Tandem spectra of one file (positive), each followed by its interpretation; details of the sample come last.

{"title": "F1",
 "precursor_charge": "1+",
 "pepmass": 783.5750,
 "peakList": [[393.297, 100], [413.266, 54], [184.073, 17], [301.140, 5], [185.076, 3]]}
Ion C46H80NaO8+, likely [M+Na]+ of C46H80O8; structure open. It comes off at 19.1 min.
Assigned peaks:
- 184.073: C9H12O4+•
- 301.140: C16H22NaO4+
- 393.297: C22H42NaO4+
- 413.266: C24H38NaO4+

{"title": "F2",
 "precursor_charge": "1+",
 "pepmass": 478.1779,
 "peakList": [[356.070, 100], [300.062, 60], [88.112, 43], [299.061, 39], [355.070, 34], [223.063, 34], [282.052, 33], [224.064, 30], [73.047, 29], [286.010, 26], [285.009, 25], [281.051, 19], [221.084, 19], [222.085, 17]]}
By mass alone: 88.112 C5H14N+. No formula scored well. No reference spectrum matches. It comes off at 19.1 min.

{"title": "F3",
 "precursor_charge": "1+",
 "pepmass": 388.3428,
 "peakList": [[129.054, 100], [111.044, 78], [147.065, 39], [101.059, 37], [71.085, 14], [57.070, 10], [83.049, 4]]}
Tentatively Di(2-ethylhexyl) adipate, CCCCC(CC)COC(=O)CCCCC(=O)OCC(CC)CCCC (C22H42O4, [M+NH4]+). It comes off at 19.1 min.
Chance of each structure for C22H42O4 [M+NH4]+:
- 69% Di(2-ethylhexyl) adipate, CCCCC(CC)COC(=O)CCCCC(=O)OCC(CC)CCCC
- 31% something else
Assigned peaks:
- 57.070: C4H9+
- 71.085: C5H11+
- 83.049: C5H7O+
- 101.059: C5H9O2+
- 111.044: C6H7O2+
- 129.054: C6H9O3+
- 147.065: C6H11O4+

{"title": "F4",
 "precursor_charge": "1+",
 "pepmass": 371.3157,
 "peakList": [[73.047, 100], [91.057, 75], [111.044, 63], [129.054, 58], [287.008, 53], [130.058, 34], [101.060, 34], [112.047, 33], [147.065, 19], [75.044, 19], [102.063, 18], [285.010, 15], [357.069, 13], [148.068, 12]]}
Tentatively Di(2-ethylhexyl) adipate, CCCCC(CC)COC(=O)CCCCC(=O)OCC(CC)CCCC (C22H42O4, [M+H]+). Some main peaks are unassigned, so the spectrum may be mixed. It comes off at 19.1 min.

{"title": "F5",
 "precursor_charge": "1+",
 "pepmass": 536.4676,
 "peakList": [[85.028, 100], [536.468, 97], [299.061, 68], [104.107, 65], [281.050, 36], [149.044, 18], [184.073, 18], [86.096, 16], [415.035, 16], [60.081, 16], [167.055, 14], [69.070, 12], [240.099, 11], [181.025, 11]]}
By mass alone: 149.044 C5H9O5+, 104.107 C5H14NO+, 86.096 C5H12N+, 85.028 C4H5O2+, 69.070 C5H9+, 60.081 C3H10N+. No formula scored well. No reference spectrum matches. It comes off at 19.2 min.

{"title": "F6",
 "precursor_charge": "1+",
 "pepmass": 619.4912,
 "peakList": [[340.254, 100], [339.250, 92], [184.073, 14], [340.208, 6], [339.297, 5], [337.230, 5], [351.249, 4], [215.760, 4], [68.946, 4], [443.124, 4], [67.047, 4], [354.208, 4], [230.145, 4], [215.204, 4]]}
Best ion formula, uncertain: C36H68NaO6+. A better scan would help confirm this. It comes off at 19.2 min.
Assigned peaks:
- 184.073: C9H12O4+•
- 339.250: C18H36NaO4+
- 351.249: C19H36NaO4+

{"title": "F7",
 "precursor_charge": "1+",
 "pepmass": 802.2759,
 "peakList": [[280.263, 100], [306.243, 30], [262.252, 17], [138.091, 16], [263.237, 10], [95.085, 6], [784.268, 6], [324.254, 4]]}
By mass alone: 138.091 C8H12NO+, 95.085 C7H11+. No formula scored well. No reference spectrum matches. It comes off at 19.2 min.

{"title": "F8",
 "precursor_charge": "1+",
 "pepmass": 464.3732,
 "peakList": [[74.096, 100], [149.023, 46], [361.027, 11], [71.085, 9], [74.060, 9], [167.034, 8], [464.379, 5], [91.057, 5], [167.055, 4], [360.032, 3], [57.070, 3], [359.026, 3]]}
Best ion formula, uncertain: C28H50NO4+. It comes off at 19.2 min.
Assigned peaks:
- 71.085: C5H11+
- 74.060: C3H8NO+
- 74.096: C4H12N+
- 149.023: C8H5O3+
- 167.034: C8H7O4+

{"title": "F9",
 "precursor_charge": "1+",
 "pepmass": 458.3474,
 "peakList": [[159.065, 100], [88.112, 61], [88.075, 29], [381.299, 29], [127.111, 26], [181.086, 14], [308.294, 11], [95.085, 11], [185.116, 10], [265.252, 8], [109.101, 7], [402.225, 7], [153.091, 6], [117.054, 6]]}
Formula candidates: C25H48NO6+ (score 0.79, explains 87%). If C25H48NO6+: fragment formulas: 381.299 C23H41O4+, 308.294 C20H38NO+, 265.252 C18H33O+, 185.116 C10H17O3+, 181.086 C10H13O3+, 159.065 C7H11O4+, 153.091 C9H13O2+, 127.111 C8H15O+, 117.054 C5H9O3+, 109.101 C8H13+, 95.085 C7H11+, 88.112 C5H14N+, 88.075 C4H10NO+. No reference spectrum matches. It comes off at 19.2 min.

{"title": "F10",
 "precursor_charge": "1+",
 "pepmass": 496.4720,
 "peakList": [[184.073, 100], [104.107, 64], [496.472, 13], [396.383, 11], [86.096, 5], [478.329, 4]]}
By mass alone: 104.107 C5H14NO+, 86.096 C5H12N+. No formula scored well. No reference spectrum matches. It comes off at 19.2 min.

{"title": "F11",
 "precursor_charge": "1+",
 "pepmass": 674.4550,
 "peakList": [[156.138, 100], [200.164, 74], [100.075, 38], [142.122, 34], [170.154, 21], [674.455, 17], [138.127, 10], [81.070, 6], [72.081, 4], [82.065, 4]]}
Formula candidates: C39H65NO6P+ (score 0.69, explains 98%). If C39H65NO6P+: fragment formulas: 200.164 C11H22NO2+, 170.154 C10H20NO+, 156.138 C9H18NO+, 142.122 C8H16NO+, 138.127 C9H16N+, 100.075 C5H10NO+, 81.070 C6H9+, 72.081 C4H10N+. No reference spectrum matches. It comes off at 19.2 min.

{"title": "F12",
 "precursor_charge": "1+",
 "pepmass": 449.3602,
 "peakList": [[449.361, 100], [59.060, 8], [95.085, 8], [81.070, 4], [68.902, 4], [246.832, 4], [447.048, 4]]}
Composition C26H50NaO4+; not identified further. Another ion of the same compound would help confirm this. It comes off at 19.2 min.

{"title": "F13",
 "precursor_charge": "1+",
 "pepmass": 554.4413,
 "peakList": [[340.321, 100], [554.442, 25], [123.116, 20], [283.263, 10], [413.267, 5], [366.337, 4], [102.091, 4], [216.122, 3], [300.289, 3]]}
Composition C32H60NO6+; not identified further. Class: Fatty Acyls. A better scan would help confirm this. It comes off at 19.2 min.
Assigned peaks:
- 123.116: C9H15+
- 283.263: C18H35O2+
- 340.321: C21H42NO2+
- 366.337: C23H44NO2+ loss of C9H16O4
- 554.442: precursor

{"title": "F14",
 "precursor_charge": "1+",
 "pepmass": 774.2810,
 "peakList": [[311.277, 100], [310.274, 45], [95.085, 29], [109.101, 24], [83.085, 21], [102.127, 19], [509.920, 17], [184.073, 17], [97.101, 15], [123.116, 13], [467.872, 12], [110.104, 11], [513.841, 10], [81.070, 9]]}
By mass alone: 123.116 C9H15+, 109.101 C8H13+, 102.127 C6H16N+, 97.101 C7H13+, 95.085 C7H11+, 83.085 C6H11+, 81.070 C6H9+. No formula scored well. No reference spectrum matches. It comes off at 19.2 min.

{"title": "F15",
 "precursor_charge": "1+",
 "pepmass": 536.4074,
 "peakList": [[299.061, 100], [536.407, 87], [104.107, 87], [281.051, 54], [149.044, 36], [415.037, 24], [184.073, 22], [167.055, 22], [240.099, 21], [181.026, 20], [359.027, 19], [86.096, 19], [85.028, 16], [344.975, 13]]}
By mass alone: 149.044 C5H9O5+, 104.107 C5H14NO+, 86.096 C5H12N+, 85.028 C4H5O2+. No formula scored well. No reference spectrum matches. It comes off at 19.2 min.

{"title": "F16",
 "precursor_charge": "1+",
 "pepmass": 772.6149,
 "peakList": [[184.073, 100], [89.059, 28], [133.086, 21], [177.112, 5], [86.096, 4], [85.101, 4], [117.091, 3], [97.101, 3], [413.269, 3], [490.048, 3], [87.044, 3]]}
By mass alone: 133.086 C6H13O3+, 89.059 C4H9O2+. No formula scored well. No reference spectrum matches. It comes off at 19.2 min.

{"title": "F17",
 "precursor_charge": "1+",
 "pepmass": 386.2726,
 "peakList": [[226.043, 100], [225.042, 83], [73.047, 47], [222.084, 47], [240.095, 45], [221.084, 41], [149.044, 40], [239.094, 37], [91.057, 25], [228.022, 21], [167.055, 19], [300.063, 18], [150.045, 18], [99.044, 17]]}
By mass alone: 149.044 C5H9O5+, 99.044 C5H7O2+. No formula scored well. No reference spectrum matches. It comes off at 19.2 min.

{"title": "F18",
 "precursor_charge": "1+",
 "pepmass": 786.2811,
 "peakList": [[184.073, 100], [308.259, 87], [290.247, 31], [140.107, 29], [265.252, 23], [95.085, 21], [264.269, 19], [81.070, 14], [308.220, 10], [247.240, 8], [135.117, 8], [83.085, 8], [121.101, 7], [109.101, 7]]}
By mass alone: 140.107 C8H14NO+, 135.117 C10H15+, 121.101 C9H13+, 109.101 C8H13+, 95.085 C7H11+, 83.085 C6H11+, 81.070 C6H9+. No formula scored well. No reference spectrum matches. It comes off at 19.2 min.

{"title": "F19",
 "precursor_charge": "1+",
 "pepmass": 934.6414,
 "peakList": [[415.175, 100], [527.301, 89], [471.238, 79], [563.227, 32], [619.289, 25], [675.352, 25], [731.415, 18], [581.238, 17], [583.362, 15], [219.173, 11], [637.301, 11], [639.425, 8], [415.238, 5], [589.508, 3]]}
Best ion formula, uncertain: C56H88NO10+. It comes off at 19.2 min.
Assigned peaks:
- 219.173: C15H23O+
- 415.175: C23H27O7+
- 471.238: C27H35O7+
- 581.238: C32H37O10+
- 583.362: C35H51O7+
- 637.301: C36H45O10+
- 639.425: C39H59O7+

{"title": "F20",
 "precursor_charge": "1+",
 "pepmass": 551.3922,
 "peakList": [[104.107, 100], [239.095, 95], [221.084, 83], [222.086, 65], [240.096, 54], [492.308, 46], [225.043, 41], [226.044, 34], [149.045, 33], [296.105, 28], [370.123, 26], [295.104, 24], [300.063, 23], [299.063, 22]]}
By mass alone: 104.107 C5H14NO+. No formula scored well. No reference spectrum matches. It comes off at 19.2 min.

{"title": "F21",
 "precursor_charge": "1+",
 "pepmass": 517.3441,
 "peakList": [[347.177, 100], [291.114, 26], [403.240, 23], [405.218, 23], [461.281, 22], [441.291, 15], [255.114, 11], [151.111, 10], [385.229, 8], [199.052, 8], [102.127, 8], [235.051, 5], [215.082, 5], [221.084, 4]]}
Best ion formula, uncertain: C31H50O4P+. It comes off at 19.3 min.
Assigned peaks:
- 151.111: C10H15O+
- 199.052: C9H12O3P+
- 215.082: C10H16O3P+
- 235.051: C12H12O3P+
- 255.114: C13H20O3P+
- 291.114: C16H20O3P+
- 347.177: C20H28O3P+ loss of C11H22O
- 403.240: C24H36O3P+ loss of C7H14O
- 405.218: C23H34O4P+ loss of C8H16
- 461.281: C27H42O4P+ loss of C4H8

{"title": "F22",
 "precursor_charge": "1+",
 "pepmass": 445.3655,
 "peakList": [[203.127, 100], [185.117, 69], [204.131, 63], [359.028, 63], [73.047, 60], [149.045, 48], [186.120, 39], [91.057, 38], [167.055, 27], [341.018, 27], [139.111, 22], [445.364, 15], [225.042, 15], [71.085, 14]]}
Best ion formula, uncertain: C27H50NaO3+. Another ion of the same compound would help confirm this. Some main peaks are unassigned, so the spectrum may be mixed. It comes off at 19.3 min.

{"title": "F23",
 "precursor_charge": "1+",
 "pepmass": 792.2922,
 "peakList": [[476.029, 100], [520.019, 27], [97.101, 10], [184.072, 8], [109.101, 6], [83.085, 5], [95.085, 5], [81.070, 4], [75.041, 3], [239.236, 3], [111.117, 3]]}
By mass alone: 109.101 C8H13+, 97.101 C7H13+, 83.085 C6H11+. No formula scored well. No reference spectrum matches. It comes off at 19.3 min.

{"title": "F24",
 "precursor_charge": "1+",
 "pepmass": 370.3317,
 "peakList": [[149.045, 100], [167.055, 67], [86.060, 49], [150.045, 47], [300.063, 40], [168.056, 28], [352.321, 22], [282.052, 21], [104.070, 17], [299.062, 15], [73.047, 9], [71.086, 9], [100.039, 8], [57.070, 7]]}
Ion C22H44NO3+, likely [M+H]+ of C22H43NO3; structure open. Some main peaks are unassigned, so the spectrum may be mixed. It comes off at 19.3 min.

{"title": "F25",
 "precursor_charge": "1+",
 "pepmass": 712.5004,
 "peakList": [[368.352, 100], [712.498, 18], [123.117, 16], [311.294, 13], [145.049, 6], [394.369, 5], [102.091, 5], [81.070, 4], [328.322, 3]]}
Formula candidates: C39H70NO10+ (score 0.71, explains 80%). If C39H70NO10+: fragment formulas: 368.352 C23H46NO2+, 311.294 C20H39O2+, 145.049 C6H9O4+, 123.117 C9H15+, 102.091 C5H12NO+, 81.070 C6H9+. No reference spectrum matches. It comes off at 19.3 min.

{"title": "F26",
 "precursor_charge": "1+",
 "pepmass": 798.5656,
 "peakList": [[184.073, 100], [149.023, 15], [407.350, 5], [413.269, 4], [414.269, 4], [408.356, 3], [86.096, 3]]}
Ion C44H81NO9P+, likely [M+H]+ of C44H80NO9P; structure open. It comes off at 19.3 min.
Assigned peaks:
- 149.023: C8H5O3+
- 184.073: C5H15NO4P+
- 407.350: C26H47O3+
- 413.269: C26H37O4+

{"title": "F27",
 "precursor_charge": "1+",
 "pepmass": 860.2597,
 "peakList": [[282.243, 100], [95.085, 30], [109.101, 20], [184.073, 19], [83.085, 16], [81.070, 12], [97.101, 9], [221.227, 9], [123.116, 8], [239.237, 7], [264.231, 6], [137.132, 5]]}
By mass alone: 123.116 C9H15+, 109.101 C8H13+, 97.101 C7H13+, 95.085 C7H11+, 83.085 C6H11+, 81.070 C6H9+. No formula scored well. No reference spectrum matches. It comes off at 19.3 min.

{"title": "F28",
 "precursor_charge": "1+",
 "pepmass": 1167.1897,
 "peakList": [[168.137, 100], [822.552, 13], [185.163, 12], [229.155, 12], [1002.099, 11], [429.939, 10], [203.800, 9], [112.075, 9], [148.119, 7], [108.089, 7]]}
By mass alone: 168.137 C10H18NO+, 112.075 C6H10NO+. No formula scored well. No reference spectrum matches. It comes off at 19.4 min.

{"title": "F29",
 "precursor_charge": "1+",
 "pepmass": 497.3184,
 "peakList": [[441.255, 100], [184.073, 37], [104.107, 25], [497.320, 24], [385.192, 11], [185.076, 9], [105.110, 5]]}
Mass differences fit C4H8 to 441.255. By mass alone: 104.107 C5H14NO+. No formula scored well. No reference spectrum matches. It comes off at 19.4 min.

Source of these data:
Organism: Homo sapiens
Acquired on: Orbitrap Eclipse
Material: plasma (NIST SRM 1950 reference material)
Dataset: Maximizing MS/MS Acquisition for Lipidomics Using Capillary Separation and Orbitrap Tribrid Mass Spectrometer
